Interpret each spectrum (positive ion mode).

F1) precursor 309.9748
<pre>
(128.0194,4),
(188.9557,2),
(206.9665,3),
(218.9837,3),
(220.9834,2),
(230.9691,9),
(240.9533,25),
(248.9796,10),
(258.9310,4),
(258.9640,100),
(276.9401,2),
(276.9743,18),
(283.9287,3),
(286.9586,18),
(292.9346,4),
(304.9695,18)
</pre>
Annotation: Likely inorganic or metal-containing ion. Confidence 0.80. Eluted at 0.6 min.

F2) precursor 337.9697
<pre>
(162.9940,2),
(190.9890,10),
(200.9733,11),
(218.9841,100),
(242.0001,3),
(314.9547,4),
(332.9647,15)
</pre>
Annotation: Likely inorganic or metal-containing ion. Confidence 0.80. Eluted at 0.6 min.

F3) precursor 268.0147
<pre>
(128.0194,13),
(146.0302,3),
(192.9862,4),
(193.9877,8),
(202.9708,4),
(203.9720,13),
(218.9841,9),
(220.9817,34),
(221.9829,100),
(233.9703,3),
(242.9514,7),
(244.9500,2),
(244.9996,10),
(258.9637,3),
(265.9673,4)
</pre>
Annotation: Likely inorganic or metal-containing ion. Confidence 0.80. Eluted at 0.6 min.

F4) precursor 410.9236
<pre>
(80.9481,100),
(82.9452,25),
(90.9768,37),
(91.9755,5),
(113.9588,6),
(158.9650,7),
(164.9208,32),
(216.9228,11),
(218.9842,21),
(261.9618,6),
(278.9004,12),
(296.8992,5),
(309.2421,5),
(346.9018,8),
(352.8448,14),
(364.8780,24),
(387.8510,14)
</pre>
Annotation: Likely inorganic or metal-containing ion. Confidence 0.80. Eluted at 0.6 min.

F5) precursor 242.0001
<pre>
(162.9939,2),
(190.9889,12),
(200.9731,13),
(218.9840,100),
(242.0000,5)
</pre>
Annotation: Likely inorganic or metal-containing ion. Confidence 0.80. Eluted at 0.6 min.

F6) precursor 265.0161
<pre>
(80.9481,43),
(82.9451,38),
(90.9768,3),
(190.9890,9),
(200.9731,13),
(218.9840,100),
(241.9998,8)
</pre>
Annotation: Likely inorganic or metal-containing ion. Confidence 0.80. Eluted at 0.6 min.

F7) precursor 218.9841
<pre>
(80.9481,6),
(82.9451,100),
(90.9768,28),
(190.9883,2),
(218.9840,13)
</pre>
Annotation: Likely inorganic or metal-containing ion. Confidence 0.80. Eluted at 0.6 min.

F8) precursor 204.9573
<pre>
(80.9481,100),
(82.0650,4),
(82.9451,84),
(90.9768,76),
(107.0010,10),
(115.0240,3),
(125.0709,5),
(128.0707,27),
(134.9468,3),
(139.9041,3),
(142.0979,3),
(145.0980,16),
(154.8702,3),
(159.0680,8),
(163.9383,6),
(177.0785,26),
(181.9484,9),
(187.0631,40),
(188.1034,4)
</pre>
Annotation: Likely inorganic or metal-containing ion. Confidence 0.80. Eluted at 0.6 min.

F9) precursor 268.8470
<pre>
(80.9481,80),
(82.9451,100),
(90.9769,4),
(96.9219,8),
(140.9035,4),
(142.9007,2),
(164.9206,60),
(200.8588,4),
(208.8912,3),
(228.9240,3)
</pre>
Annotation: Likely inorganic or metal-containing ion. Confidence 0.80. Eluted at 0.6 min.

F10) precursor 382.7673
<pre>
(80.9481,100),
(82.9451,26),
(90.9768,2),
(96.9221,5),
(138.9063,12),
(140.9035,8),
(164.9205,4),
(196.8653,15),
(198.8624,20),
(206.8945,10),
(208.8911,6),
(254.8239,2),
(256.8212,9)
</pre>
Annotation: Likely inorganic or metal-containing ion. Confidence 0.80. Eluted at 0.7 min.

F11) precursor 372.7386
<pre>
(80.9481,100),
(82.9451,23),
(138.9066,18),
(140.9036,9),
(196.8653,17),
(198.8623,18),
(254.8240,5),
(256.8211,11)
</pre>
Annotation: Likely inorganic or metal-containing ion. Confidence 0.80. Eluted at 0.7 min.

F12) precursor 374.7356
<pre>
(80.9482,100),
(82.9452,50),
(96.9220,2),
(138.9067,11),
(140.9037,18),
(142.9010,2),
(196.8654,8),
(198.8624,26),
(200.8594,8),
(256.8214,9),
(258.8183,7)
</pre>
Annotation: Likely inorganic or metal-containing ion. Confidence 0.80. Eluted at 0.7 min.

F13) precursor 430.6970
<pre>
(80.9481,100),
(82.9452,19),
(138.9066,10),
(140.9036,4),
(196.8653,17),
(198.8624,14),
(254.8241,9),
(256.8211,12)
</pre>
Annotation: Likely inorganic or metal-containing ion. Confidence 0.80. Eluted at 0.7 min.

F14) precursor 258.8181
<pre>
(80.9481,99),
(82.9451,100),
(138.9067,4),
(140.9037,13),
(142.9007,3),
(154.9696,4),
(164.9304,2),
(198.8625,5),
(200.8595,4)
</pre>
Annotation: Likely inorganic or metal-containing ion. Confidence 0.80. Eluted at 0.7 min.

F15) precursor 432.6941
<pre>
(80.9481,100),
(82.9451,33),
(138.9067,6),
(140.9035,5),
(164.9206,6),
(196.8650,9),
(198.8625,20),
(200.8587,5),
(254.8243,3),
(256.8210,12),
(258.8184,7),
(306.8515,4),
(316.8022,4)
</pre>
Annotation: Likely inorganic or metal-containing ion. Confidence 0.80. Eluted at 0.7 min.

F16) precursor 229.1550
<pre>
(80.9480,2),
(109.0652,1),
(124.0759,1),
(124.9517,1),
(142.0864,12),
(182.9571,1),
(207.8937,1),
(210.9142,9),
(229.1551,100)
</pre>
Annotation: Tentatively Tmap, CC(C(=O)N1CCCC1C(=O)[O-])[N+](C)(C)C (C11H20N2O3, [M+H]+). A better scan would help confirm this. Confidence 0.67. Eluted at 0.8 min.
Peak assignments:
- m/z 109.0652 C7H9O+
- m/z 124.0759 C7H10NO+
- m/z 142.0864 C7H12NO2+ (C4H9NO lost)
- m/z 229.1551 precursor
Chance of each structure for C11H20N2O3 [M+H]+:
- Tmap, CC(C(=O)N1CCCC1C(=O)[O-])[N+](C)(C)C 67%
- other 33%

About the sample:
Organism listed for the study: Coral
Mass spectrometer: Q Exactive
Material: whole coral
Title: Coral Organelles
Accession: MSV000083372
